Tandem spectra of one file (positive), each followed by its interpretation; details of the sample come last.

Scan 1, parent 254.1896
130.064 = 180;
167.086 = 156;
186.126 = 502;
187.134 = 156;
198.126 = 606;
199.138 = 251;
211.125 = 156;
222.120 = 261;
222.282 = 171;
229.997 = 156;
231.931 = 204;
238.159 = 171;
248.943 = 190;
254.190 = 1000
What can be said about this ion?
Tentative composition C18H24N+. Retention 9.0 min.

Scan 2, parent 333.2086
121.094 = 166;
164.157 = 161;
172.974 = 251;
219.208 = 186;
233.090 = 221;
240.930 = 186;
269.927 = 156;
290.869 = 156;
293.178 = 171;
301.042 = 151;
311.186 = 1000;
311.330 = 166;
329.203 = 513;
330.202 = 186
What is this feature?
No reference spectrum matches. No confident formula. Retention 9.3 min.

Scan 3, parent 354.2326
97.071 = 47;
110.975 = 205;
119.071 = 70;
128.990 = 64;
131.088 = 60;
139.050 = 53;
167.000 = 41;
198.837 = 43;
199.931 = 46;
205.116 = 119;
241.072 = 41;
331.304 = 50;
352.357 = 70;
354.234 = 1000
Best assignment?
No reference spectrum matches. No confident formula. Retention 9.7 min.

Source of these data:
Species: Citrus sinensis
Acquired on: maXis 4G
Study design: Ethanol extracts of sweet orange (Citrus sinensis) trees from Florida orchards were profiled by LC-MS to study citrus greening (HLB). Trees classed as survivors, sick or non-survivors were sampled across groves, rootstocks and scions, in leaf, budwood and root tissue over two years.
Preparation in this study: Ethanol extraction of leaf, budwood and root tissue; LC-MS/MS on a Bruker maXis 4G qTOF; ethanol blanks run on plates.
Strain: Hamlin scion
Health: Survivor
Material: Roots
Setting: orchard grove
Genotype: rootstock Swingle
Extract: ethanol
Disease rating: 1
Dataset: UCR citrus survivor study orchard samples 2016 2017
